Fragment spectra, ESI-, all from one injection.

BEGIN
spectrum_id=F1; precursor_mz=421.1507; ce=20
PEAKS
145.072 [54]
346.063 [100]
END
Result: Tentative composition C21H25O9-. This scan alone may not settle the call. Some main peaks are unassigned, so the spectrum may be mixed. It comes off at 0.3 min.

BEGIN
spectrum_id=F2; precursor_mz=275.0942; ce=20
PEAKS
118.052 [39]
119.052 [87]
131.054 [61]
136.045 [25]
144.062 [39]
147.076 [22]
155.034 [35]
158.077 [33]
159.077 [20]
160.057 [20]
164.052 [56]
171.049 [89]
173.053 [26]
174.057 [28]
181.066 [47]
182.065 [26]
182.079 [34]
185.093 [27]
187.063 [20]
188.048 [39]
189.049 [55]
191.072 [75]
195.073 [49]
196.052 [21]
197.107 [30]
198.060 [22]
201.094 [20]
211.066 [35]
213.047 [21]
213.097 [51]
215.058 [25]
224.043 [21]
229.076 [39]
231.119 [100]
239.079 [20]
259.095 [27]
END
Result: Tentative composition C15H15O5-. Some main peaks are unassigned, so the spectrum may be mixed. It comes off at 0.3 min.

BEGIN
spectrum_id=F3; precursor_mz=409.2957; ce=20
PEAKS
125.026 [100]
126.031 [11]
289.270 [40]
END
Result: Tentative composition C24H41O5-. This scan alone may not settle the call. Some main peaks are unassigned, so the spectrum may be mixed. It comes off at 2.5 min.

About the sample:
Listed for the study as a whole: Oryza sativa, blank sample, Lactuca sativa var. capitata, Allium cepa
Mass spectrometer: Waters Xevo G2 Q-Tof
This injection: growth med: soil (promix and vermiculite); cultivar: Good smile; tissue: leaf, stem; organism: Helianthus annuus
Study: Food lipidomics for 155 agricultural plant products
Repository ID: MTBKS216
